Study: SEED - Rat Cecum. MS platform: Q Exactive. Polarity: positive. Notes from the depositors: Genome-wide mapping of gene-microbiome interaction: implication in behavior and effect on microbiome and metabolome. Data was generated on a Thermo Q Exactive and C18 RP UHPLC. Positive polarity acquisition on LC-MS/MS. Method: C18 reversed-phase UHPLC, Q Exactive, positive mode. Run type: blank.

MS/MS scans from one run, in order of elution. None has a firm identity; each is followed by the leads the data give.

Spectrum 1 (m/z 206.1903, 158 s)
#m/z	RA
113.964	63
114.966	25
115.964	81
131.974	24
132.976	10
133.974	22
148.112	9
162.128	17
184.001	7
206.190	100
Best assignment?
Best ion formula, uncertain: C14H24N+. This spectrum alone may not be enough to confirm it. Much of the strong signal is not assigned to this ion.

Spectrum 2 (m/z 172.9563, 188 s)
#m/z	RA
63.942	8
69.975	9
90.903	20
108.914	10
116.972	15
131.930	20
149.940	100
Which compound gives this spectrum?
Likely inorganic or metal-containing ion.

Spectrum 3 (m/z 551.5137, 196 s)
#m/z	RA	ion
193.933	7
281.296	34	C18H37N2+
282.278	100	C18H36NO+
283.281	9
295.273	46
296.257	86
313.283	8
361.808	8
453.696	7
551.516	11	C34H67N2O3+ (precursor)
What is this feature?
Best ion formula, uncertain: C34H67N2O3+.

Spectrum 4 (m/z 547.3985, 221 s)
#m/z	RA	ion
57.070	13	C4H9+
67.992	6
71.086	26	C5H11+
88.933	7
113.132	9	C8H17+
119.993	8
193.013	86	C9H5O5+
305.137	100	C17H21O5+
412.875	8
499.224	8
What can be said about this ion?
Ion C33H55O6+, likely [M+H]+ of C33H54O6; structure open. Class: Benzene and substituted derivatives.
Possible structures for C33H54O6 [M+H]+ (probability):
- Tris(2-ethylhexyl)trimellitate, CCCCC(CC)COC(=O)c1ccc(C(=O)OCC(CC)CCCC)c(C(=O)OCC(CC)CCCC)c1: 30%
- tris(6-methylheptyl) benzene-1,2,4-tricarboxylate, CC(C)CCCCCOC(=O)c1ccc(C(=O)OCCCCCC(C)C)c(C(=O)OCCCCCC(C)C)c1: 12%
- trioctyl benzene-1,2,4-tricarboxylate, CCCCCCCCOC(=O)c1ccc(C(=O)OCCCCCCCC)c(C(=O)OCCCCCCCC)c1: 11%
- tris(2-ethylhexyl) benzene-1,2,3-tricarboxylate, CCCCC(CC)COC(=O)c1cccc(C(=O)OCC(CC)CCCC)c1C(=O)OCC(CC)CCCC: 4%
- tris(6-methylheptyl) benzene-1,2,3-tricarboxylate, CC(C)CCCCCOC(=O)c1cccc(C(=O)OCCCCCC(C)C)c1C(=O)OCCCCCC(C)C: 4%
- other: 39%

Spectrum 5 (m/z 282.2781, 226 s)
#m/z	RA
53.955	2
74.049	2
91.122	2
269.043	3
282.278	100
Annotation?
Best ion formula, uncertain: C18H36NO+.

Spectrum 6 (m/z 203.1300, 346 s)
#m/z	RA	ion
111.968	35
112.967	20
121.076	85	C7H9N2+
129.979	12
160.087	13	C9H10N3+
161.082	15	C8H9N4+
162.103	25	C9H12N3+
175.098	13	C9H11N4+
186.103	14	C11H12N3+
203.129	100	C11H15N4+ (precursor)
Identity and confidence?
Best ion formula, uncertain: C11H15N4+. This scan alone may not settle the call.

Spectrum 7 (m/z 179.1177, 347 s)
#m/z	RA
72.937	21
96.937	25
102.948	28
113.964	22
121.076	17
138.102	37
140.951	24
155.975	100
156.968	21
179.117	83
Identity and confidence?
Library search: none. Formula: undetermined.

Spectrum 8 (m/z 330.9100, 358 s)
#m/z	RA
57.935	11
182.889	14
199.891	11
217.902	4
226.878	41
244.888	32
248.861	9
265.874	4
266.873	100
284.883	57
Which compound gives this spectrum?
Likely inorganic or metal-containing ion.
